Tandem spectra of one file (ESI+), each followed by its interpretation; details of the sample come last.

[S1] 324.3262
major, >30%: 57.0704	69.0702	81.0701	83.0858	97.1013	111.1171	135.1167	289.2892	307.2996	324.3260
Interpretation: Losses from the precursor: NH3 to 307.2996, H2O + NH3 to 289.2892. Probably FA 21:1 amide, C21H41NO, as [M+H]+. (p = 0.75). Observed at 8.9 min.

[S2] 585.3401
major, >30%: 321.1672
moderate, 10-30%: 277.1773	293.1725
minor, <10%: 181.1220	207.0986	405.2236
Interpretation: Best ion formula, uncertain: C32H50NaO8+. (p = 0.79). Observed at 8.3 min.

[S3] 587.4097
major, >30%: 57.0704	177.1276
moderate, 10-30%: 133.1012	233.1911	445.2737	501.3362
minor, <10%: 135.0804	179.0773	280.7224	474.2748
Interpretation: Low-mass fragments fit 133.1012 C10H13+, 57.0704 C4H9+. Observed at 9.2 min.

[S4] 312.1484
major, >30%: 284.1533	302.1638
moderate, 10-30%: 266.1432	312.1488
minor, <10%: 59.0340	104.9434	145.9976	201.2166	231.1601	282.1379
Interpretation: Likely calcium adduct ion: CaC14H26NO4+. (p = 0.62). Observed at 4.7 min.

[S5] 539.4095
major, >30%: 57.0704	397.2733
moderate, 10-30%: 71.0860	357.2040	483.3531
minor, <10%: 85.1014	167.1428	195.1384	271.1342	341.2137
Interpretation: Best ion formula, uncertain: C35H55O4+. (p = 0.79). Observed at 9.2 min.

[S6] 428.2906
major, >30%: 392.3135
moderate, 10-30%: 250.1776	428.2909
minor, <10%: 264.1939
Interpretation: Losses from the precursor: HCl to 392.3135. Best ion formula, uncertain: C22H44ClNNaO3+. (p = 0.65). Observed at 6.8 min.
Chance of each structure for C22H44ClNO3 [M+Na]+: CCCCCCCCC(O)C(Cl)CCCCCCCCCC(=O)NCCO (in silico), p=0.08; 2-(2-chloroethylamino)ethyl 12-hydroxyoctadecanoate, CCCCCCC(O)CCCCCCCCCCC(=O)OCCNCCCl, p=0.04; other, p=0.88

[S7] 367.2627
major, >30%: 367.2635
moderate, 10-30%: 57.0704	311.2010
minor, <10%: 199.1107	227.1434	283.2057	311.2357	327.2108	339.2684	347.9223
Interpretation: Losses from the precursor: C4H8 to 311.2010. Best ion formula, uncertain: C25H35O2+. (p = 0.74). Observed at 8.5 min.

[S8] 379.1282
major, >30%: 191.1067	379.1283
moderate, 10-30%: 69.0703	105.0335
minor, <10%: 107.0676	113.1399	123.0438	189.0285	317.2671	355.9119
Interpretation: Low-mass fragments fit 123.0438 C7H7O2+, 69.0703 C5H9+. Tentative formulas, best first: C13H23N4O7S+, score 0.38. Observed at 5.5 min.

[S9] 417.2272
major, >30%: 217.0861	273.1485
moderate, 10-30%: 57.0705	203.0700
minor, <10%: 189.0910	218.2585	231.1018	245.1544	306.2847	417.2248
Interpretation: Best ion formula, uncertain: C24H33O6+. (p = 0.87). Observed at 6.6 min.

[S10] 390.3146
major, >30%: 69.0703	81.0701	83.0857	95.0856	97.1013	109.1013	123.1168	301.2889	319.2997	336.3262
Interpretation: Low-mass fragments fit 95.0856 C7H11+, 83.0857 C6H11+, 81.0701 C6H9+. Observed at 7.8 min.

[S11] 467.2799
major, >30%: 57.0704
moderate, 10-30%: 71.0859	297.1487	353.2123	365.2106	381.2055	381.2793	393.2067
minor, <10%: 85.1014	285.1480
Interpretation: Losses from the precursor: C3H2O3 to 381.2793. Best ion formula, uncertain: C29H39O5+. (p = 0.62). Observed at 9.0 min.

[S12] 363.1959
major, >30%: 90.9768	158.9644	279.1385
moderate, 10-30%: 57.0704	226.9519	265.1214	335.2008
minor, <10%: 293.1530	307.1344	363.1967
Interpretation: Losses from the precursor: CO to 335.2008. Low-mass fragments fit 57.0704 C4H9+. Observed at 10.0 min.

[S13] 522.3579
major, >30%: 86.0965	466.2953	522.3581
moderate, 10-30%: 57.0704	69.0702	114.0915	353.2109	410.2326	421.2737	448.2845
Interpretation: Losses from the precursor: C4H8 to 466.2953. Best ion formula, uncertain: C33H48NO4+. (p = 0.59). Observed at 8.0 min.

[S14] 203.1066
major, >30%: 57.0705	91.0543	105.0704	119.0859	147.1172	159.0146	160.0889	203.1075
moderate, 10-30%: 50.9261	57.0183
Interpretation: Best ion formula, uncertain: C13H15O2+. (p = 0.72). Observed at 4.8 min.
Chance of each structure for C13H16O3 [M+H-H2O]+: 3-(4-tert-butylphenyl)-2-oxopropanoic acid, CC(C)(C)c1ccc(CC(=O)C(=O)O)cc1, p=0.17; other, p=0.83

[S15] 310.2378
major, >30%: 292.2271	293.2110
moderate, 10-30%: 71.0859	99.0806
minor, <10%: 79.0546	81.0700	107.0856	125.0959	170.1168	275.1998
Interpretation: Losses from the precursor: NH3 to 293.2110, H2O to 292.2271. The ion is C18H32NO3+. A better scan would help confirm this. (p = 0.98). Observed at 5.5 min.

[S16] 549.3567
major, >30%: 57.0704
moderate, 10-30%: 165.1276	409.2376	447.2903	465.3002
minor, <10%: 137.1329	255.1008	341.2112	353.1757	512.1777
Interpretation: Low-mass fragments fit 165.1276 C11H17O+, 137.1329 C10H17+. Observed at 9.3 min.

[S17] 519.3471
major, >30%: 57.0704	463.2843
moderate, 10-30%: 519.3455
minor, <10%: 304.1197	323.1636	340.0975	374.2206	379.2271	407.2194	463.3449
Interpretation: Losses from the precursor: C4H8 to 463.2843. Best ion formula, uncertain: C34H47O4+. (p = 0.64). Observed at 9.4 min.

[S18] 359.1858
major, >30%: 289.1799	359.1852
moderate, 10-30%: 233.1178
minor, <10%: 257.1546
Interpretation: Best ion formula, uncertain: C21H27O5+. (p = 0.74). Observed at 9.8 min.

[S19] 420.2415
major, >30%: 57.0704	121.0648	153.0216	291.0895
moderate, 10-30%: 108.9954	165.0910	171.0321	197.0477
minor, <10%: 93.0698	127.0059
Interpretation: [M+NH4]+ of C20H34O6S, probably entsufon, CC(C)(C)CC(C)(C)c1ccc(OCCOCCOCCS(=O)(=O)O)cc1. (p = 0.80). Observed at 5.5 min.
Chance of each structure for C20H34O6S [M+NH4]+: entsufon, CC(C)(C)CC(C)(C)c1ccc(OCCOCCOCCS(=O)(=O)O)cc1, p=0.80; other, p=0.20

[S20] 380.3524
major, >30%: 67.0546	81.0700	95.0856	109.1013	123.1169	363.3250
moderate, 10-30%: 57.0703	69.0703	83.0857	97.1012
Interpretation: Losses from the precursor: NH3 to 363.3250. C24H46NO2+; most likely C24H42O2 as [M+NH4]+. No structure assigned. (p = 0.85). Observed at 8.2 min.

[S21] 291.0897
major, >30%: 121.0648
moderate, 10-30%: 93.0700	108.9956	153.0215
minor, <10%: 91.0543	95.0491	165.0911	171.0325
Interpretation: Low-mass fragments fit 121.0648 C8H9O+, 95.0491 C6H7O+, 93.0700 C7H9+. Tentative formulas, best first: C12H19O6S+, score 0.62; C14H16N2O3P+, score 0.38. If right, neutral C12H18O6S, [M+H]+. Observed at 5.5 min.

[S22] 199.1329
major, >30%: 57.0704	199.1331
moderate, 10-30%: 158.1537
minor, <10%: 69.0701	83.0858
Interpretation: C11H19O3+; most likely C11H18O3 as [M+H]+. No structure assigned. (p = 0.72). Observed at 7.7 min.

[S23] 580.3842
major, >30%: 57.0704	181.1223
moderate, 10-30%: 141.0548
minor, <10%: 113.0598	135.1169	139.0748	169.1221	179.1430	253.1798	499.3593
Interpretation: Best ion formula, uncertain: C32H54NO8+. Another ion of the same compound would help confirm this. (p = 0.77). Observed at 8.3 min.

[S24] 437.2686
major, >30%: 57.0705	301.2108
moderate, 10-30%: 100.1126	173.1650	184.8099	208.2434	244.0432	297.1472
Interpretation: Low-mass fragments fit 173.1650 C9H21N2O+, 100.1126 C6H14N+. Observed at 8.3 min.

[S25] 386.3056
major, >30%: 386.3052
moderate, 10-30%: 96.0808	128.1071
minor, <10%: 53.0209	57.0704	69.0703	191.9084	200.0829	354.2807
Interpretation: Best ion formula, uncertain: C25H40NO2+. (p = 0.51). Observed at 8.7 min.

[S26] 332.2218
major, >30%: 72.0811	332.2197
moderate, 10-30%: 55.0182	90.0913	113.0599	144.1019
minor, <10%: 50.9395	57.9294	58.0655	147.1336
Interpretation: Low-mass fragments fit 113.0599 C6H9O2+, 90.0913 C4H12NO+, 72.0811 C4H10N+. Tentative formulas, best first: C20H30NO3+, score 0.89. If right, neutral C20H29NO3, [M+H]+. Observed at 4.8 min.

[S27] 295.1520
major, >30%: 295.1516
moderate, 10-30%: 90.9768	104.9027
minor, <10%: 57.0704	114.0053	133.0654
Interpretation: Best ion formula, uncertain: C14H24NaO5+. Another ion of the same compound would help confirm this. Observed at 5.9 min.

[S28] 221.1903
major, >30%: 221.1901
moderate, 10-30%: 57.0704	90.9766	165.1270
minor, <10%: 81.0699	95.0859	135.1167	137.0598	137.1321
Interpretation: Losses from the precursor: C4H8 to 165.1270. C15H25O+; most likely C15H24O as [M+H]+. No structure assigned. (p = 0.81). Observed at 6.2 min.

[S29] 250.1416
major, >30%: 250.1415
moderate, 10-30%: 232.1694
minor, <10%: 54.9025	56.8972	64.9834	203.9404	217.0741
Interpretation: Best ion formula, uncertain: C12H21NNaO3+. Another ion of the same compound would help confirm this. Observed at 3.4 min.

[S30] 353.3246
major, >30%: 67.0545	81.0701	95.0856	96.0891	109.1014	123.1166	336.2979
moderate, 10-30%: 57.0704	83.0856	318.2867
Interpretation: Losses from the precursor: NH3 to 336.2979, H2O + NH3 to 318.2867. Low-mass fragments fit 109.1014 C8H13+, 95.0856 C7H11+, 81.0701 C6H9+. Tentative formulas, best first: C18H42N4NaO+, score 0.11. Observed at 6.7 min.

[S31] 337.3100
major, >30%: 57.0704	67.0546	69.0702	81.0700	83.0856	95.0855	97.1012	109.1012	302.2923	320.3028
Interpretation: The ion is C22H41O2+. (p = 1.00). Observed at 8.0 min.

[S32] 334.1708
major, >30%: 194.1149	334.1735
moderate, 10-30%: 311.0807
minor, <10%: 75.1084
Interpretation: Best ion formula, uncertain: C17H26NaO5+. What was isolated is the M+1 isotope of that ion. (p = 0.56). Observed at 5.2 min.

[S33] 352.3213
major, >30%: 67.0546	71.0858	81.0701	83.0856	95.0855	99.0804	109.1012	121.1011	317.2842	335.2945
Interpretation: Losses from the precursor: NH3 to 335.2945, H2O + NH3 to 317.2842. A weak lead: FA 22:3, C22H38O2, [M+NH4]+. (p = 0.54). Observed at 7.5 min.

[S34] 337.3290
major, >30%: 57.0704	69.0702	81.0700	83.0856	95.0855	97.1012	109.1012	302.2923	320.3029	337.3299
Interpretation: Losses from the precursor: NH3 to 320.3029, H2O + NH3 to 302.2923. Low-mass fragments fit 95.0855 C7H11+, 81.0700 C6H9+, 69.0702 C5H9+. Observed at 8.0 min.

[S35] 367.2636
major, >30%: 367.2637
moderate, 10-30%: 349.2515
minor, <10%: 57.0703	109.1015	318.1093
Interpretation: The ion is C25H35O2+. Observed at 9.5 min.

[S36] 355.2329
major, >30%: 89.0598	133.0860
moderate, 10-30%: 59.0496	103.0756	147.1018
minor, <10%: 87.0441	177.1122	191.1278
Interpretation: Tentatively COCCOCCOCCOCCOCCOCCOCCCO or a related isomer (C16H34O8, [M+H]+). Likely class: Organooxygen compounds. (p = 0.51). Observed at 2.8 min.
Chance of each structure for C16H34O8 [M+H]+: COCCOCCOCCOCCOCCOCCOCCOC, p=0.23; COCCOCCOCCOCCOCCOCCOCCCO, p=0.05; other, p=0.72

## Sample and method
Source given for the study: environmental samples
Acquired on: Q Exactive
Run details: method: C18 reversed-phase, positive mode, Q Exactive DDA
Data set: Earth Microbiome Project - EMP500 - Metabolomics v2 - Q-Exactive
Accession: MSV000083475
